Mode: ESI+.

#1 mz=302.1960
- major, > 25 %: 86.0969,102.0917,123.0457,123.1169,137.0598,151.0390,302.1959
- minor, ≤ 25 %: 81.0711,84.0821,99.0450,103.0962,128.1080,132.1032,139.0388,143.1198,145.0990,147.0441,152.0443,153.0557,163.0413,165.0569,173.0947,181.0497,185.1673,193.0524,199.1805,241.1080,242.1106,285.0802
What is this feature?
[M+H]+ of C15H27NO5; best candidate, uncertain: CC1(C)CC(OC(=O)CCC(=O)O)CC(C)(C)N1CCO. It comes off at 1.1 min.
Assigned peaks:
86.0969 C5H12N+
102.0917 C5H12NO+
123.1169 C9H15+ loss of C6H13NO5
137.0598 C8H9O2+ loss of C7H19NO3
139.0388 C7H7O3+ loss of C8H21NO2
147.0441 C9H7O2+ loss of C6H21NO3
151.0390 C8H7O3+ loss of C7H21NO2
302.1959 precursor
Candidates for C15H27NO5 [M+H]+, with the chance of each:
CC1(C)CC(OC(=O)CCC(=O)O)CC(C)(C)N1CCO, p=69%
other, p=31%

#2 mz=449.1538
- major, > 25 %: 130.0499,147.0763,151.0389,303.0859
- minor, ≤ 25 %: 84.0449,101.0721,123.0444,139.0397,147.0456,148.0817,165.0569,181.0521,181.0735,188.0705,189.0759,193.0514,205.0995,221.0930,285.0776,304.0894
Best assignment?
Ion C21H25N2O9+, likely [M+H]+ of C21H24N2O9; structure open. It comes off at 1.1 min.
Assigned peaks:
84.0449 C4H6NO+
123.0444 C7H7O2+
130.0499 C5H8NO3+
139.0397 C7H7O3+
147.0763 C5H11N2O3+
151.0389 C8H7O3+
188.0705 C11H10NO2+
221.0930 C11H13N2O3+
303.0859 C16H15O6+ loss of C5H10N2O3
Candidates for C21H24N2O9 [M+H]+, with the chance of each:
NC(=O)CCC(NCc1c(O)cc(O)c2c1OC(c1ccc(O)c(O)c1)C(O)C2)C(=O)O (in silico), p=15%
other, p=85%

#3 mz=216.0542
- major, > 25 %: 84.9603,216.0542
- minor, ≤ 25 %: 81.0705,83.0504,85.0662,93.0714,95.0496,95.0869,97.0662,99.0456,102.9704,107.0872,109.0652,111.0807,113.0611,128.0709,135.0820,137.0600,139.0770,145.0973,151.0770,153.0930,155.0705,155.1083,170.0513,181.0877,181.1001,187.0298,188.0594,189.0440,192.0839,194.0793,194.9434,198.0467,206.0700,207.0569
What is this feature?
Neutral losses: HCN to 189.0440, CO to 188.0594. By mass alone: 155.0705 C8H11O3+, 128.0709 C6H10NO2+, 111.0807 C7H11O+, 109.0652 C7H9O+, 95.0496 C6H7O+, 81.0705 C6H9+. It comes off at 1.1 min.

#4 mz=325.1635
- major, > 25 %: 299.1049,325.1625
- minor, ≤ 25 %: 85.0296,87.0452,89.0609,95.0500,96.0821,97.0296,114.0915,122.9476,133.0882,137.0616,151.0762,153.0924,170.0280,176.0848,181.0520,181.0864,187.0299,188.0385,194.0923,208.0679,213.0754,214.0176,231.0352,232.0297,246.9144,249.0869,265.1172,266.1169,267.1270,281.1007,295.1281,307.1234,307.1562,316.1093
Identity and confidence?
By mass alone: 151.0762 C9H11O2+, 114.0915 C6H12NO+. It comes off at 1.1 min.

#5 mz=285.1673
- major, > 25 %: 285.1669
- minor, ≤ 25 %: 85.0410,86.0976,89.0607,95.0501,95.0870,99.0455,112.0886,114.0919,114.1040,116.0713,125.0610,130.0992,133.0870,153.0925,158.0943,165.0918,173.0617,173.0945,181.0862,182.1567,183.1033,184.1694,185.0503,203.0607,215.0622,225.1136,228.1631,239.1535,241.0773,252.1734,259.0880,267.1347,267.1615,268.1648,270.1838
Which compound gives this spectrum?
By mass alone: 114.0919 C6H12NO+. It comes off at 1.1 min.

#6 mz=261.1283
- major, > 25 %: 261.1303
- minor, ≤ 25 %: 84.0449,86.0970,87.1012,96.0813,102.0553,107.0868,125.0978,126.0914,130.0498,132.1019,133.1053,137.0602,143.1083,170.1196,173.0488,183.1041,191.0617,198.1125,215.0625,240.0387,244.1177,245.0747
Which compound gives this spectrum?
By mass alone: 132.1019 C6H14NO2+, 130.0498 C5H8NO3+, 126.0914 C7H12NO+, 102.0553 C4H8NO2+, 96.0813 C6H10N+, 86.0970 C5H12N+, 84.0449 C4H6NO+. Commonly read as 86.0970 (leucine or isoleucine immonium), 84.0449 (glutamate or glutamine fragment), though other structures fit. It comes off at 1.1 min.

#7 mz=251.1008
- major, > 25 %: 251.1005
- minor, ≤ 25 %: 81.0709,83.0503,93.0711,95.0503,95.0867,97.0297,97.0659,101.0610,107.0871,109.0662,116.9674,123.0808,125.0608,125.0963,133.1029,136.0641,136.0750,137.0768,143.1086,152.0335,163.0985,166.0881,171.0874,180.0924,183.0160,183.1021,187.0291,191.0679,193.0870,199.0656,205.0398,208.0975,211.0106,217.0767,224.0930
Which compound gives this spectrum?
Ion formula probably C10H16N2NaO4+. This scan alone may not settle the call. It comes off at 1.0 min.

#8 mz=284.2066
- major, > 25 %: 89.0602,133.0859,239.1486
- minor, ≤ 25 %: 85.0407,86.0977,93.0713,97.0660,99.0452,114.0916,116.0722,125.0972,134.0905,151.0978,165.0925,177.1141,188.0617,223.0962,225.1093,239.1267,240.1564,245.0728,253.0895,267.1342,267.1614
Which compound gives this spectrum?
Ion C12H30NO6+, likely [M+NH4]+ of C12H26O6; structure open. This scan alone may not settle the call. It comes off at 1.1 min.
Assigned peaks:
89.0602 C4H9O2+ loss of C8H21NO4
133.0859 C6H13O3+ loss of C6H17NO3
239.1486 C10H23O6+ loss of C2H7N
Candidates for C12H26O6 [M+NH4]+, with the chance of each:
3,6,9,12,15-Pentaoxaheptadecan-1-ol, CCOCCOCCOCCOCCOCCO, p=49%
other, p=51%

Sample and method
Organism: Homo sapiens
MS platform: Q Exactive
Study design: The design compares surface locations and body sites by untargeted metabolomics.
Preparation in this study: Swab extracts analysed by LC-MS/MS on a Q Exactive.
Area: right
Material: skin swab
Data set: MS Human habitat Group 3
Tags: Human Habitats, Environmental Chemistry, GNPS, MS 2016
